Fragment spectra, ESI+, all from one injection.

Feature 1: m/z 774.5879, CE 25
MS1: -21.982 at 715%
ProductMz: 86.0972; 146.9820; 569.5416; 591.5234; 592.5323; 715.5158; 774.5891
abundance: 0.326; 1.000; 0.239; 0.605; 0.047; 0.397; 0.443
Mass differences fit C3H9N to 715.5158. Small ions: 86.0972 C5H12N+. It comes off at 8.8 min.

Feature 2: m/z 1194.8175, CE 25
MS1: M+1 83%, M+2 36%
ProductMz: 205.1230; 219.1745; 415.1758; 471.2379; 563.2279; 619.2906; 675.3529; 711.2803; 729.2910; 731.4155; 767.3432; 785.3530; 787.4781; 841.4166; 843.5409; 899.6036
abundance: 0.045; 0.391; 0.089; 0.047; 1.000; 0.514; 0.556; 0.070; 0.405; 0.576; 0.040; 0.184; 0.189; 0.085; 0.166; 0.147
Ion formula probably C73H112NO12+. It comes off at 8.8 min.

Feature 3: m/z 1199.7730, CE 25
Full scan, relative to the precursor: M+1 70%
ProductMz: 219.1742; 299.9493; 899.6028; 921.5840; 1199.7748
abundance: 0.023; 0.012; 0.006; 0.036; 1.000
Ion formula probably C73H108NaO12+. It comes off at 8.9 min.

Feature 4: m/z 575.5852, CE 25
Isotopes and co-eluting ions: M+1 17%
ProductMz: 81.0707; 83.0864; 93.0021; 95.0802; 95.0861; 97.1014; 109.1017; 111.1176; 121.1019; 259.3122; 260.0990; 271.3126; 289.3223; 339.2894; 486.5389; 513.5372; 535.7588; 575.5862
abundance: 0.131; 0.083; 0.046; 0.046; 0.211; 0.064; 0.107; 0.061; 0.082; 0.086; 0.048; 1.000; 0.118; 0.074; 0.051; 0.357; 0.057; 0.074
Small ions: 121.1019 C9H13+, 111.1176 C8H15+, 109.1017 C8H13+, 97.1014 C7H13+, 95.0861 C7H11+, 83.0864 C6H11+, 81.0707 C6H9+. It comes off at 8.9 min.

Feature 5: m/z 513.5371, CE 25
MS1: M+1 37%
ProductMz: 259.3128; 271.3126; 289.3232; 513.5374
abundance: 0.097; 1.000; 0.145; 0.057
Ranked ion formulas (unconfirmed): C32H69N2O2+ 0.23. It comes off at 8.9 min.

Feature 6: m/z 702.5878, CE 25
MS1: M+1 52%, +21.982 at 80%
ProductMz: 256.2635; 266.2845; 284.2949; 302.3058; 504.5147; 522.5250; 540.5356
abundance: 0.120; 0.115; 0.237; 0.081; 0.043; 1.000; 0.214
The ion is C40H80NO8+. It comes off at 8.9 min.

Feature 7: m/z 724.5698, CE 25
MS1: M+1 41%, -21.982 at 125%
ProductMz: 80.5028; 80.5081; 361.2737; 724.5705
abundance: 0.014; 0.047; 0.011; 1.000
The ion is C40H79NNaO8+. Another ion of the same compound would help confirm this. It comes off at 8.9 min.

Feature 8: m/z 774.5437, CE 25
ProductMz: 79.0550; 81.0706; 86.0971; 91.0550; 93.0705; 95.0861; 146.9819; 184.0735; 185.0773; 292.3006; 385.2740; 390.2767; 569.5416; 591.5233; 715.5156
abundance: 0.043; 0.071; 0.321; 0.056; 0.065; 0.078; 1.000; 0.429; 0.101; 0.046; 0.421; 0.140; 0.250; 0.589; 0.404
The ion is C45H77NO7P+. The spectrum may be mixed. It comes off at 9.0 min.

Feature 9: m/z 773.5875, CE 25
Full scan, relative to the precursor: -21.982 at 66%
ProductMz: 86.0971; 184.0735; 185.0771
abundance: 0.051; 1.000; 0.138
Ion formula probably C43H83NO8P+. It comes off at 9.0 min.

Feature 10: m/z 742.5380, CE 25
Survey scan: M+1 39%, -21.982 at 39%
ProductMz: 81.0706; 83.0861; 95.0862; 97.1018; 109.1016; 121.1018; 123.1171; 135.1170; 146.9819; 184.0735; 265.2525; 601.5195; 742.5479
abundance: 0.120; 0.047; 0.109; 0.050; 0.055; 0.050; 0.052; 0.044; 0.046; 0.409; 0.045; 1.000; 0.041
The ion is C41H77NO8P+. It comes off at 9.0 min.

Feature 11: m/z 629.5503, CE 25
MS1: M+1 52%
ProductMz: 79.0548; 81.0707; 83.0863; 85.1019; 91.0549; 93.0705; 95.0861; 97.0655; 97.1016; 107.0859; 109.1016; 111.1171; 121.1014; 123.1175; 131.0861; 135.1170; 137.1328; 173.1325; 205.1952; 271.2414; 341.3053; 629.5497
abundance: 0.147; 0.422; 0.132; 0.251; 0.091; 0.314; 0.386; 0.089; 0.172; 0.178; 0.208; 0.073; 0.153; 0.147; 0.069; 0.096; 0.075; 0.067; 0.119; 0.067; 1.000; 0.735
annotation: C6H7+; C6H9+; C6H11+; C6H13+; C7H7+; C7H9+; C7H11+; C6H9O+; C7H13+; C8H11+; C8H13+; C8H15+; C9H13+; C9H15+; C10H11+; C10H15+; C10H17+; C13H17+; C15H25+; -; -; C41H73O4+ (precursor)
Ion formula probably C41H73O4+. It comes off at 9.0 min.

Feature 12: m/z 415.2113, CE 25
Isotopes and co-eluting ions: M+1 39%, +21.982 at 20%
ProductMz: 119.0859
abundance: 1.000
annotation: C9H11+
Ion formula probably C24H31O6+. This scan alone may not settle the call. It comes off at 9.1 min.
Possible structures (probability): 0.28 Schizandrin, COc1cc2c(c(OC)c1OC)-c1c(cc(OC)c(OC)c1OC)CC(C)(O)C(C)C2 as [M+H-H2O]+; 0.06 Dimethyldibenzylidene sorbitol, Cc1ccc(C2OC3COC(c4ccc(C)c(C)c4)OC3C(C(O)CO)O2)cc1C as [M+H]+; 0.04 CCc1ccc(C2OC3COC(c4ccc(CC)cc4)OC3C(C(O)CO)O2)cc1 as [M+H]+; 0.62 other

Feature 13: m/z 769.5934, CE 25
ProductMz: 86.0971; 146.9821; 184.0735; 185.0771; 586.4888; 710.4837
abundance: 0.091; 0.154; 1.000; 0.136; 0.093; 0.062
Probably PC O-36:4, C44H82NO7P, as [M+H]+. What was isolated is the M+1 isotope of that ion. The spectrum may be mixed. It comes off at 9.1 min.

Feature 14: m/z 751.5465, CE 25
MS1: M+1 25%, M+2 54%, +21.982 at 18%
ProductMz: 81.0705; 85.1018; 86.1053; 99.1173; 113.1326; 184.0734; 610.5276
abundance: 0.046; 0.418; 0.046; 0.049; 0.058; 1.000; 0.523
The ion is C43H77NO7P+. Likely class: Glycerophospholipids. What was isolated is the M+1 isotope of that ion. It comes off at 9.1 min.

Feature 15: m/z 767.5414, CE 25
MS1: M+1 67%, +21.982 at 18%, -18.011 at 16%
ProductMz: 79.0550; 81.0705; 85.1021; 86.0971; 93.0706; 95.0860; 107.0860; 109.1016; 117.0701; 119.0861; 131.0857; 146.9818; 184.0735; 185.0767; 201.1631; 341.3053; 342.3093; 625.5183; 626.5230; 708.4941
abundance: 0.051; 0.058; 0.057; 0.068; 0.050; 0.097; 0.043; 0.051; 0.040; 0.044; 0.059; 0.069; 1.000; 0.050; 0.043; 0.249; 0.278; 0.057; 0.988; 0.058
The ion is C43H77NO8P+. Likely class: Glycerophospholipids. What was isolated is the M+1 isotope of that ion. It comes off at 9.1 min.

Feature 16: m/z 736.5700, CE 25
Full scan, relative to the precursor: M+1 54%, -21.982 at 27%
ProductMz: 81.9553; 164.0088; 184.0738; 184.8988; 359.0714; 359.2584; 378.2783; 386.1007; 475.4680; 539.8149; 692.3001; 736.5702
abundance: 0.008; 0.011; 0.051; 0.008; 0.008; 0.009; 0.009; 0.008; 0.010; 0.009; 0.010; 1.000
Ranked ion formulas (unconfirmed): C41H79NNaO8+ 0.42. It comes off at 9.1 min.

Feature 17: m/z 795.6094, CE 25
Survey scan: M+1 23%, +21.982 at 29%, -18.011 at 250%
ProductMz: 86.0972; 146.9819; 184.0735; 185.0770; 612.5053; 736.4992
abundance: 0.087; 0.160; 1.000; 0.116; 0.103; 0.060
Probably PC O-38:5, C46H84NO7P, as [M+H]+. What was isolated is the M+1 isotope of that ion. It comes off at 9.1 min.

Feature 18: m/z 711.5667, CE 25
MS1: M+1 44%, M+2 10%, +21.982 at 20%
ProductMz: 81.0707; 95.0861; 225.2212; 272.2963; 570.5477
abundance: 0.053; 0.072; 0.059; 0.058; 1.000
Small ions: 95.0861 C7H11+, 81.0707 C6H9+. It comes off at 9.2 min.

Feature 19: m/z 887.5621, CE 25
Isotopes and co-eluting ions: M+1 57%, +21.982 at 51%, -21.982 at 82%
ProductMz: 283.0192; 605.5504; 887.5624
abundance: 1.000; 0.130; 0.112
The ion is C45H85NaO13P+. It comes off at 9.2 min.

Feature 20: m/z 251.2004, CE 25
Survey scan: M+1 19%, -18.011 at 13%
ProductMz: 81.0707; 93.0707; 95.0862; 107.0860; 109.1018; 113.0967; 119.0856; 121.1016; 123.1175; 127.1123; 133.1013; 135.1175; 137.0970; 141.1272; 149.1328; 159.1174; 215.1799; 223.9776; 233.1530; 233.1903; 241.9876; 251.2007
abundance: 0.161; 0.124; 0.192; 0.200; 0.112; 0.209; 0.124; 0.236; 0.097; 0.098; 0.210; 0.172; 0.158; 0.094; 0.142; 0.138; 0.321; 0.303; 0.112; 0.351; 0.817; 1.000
annotation: C6H9+ loss of C10H18O2; C7H9+ loss of C9H18O2; C7H11+ loss of C9H16O2; C8H11+ loss of C8H16O2; C8H13+ loss of C8H14O2; C7H13O+ loss of C9H14O; C9H11+ loss of C7H16O2; C9H13+ loss of C7H14O2; C9H15+ loss of C7H12O2; C8H15O+ loss of C8H12O; C10H13+ loss of C6H14O2; C10H15+ loss of C6H12O2; C9H13O+ loss of C7H14O; C9H17O+ loss of C7H10O; C11H17+ loss of C5H10O2; -; C16H23+ loss of 2 H2O; -; -; C16H25O+ loss of H2O; -; C16H27O2+ (precursor)
The ion is C16H27O2+. It comes off at 9.2 min.

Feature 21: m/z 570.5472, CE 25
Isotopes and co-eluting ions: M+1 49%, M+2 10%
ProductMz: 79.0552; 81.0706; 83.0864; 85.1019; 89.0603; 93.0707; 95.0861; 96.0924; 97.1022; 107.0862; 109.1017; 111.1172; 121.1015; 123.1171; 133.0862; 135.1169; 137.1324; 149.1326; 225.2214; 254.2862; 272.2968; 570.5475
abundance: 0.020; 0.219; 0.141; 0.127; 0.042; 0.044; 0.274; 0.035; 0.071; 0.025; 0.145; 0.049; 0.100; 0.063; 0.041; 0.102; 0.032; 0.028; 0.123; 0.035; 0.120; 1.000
annotation: C6H7+; C6H9+; C6H11+; C6H13+; -; C7H9+; C7H11+; -; C7H13+; C8H11+; C8H13+; C8H15+; C9H13+; C9H15+; -; C10H15+; C10H17+; C11H17+; -; C17H36N+; C17H38NO+; C35H72NO4+ (precursor)
Ion formula probably C35H72NO4+. This spectrum alone may not be enough to confirm it. It comes off at 9.2 min.

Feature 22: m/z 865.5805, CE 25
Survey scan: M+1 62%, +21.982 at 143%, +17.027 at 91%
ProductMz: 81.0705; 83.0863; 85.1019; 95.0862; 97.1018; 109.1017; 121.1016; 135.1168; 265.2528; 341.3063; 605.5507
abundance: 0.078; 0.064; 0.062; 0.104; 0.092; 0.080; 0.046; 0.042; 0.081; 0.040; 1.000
The ion is C45H86O13P+. It comes off at 9.2 min.

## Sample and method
Sample origin: Homo sapiens
MS platform: Thermo Q Exactive Orbitrap
Sample metadata: blank injection
Material: renal cancer cells
Strain: RCC4
Extract: methanol-chloroform lipid extraction
Genotype: control shRNA (shNC)
Method: positive ion mode
Medium: DMEM with 10% fetal bovine serum
Study: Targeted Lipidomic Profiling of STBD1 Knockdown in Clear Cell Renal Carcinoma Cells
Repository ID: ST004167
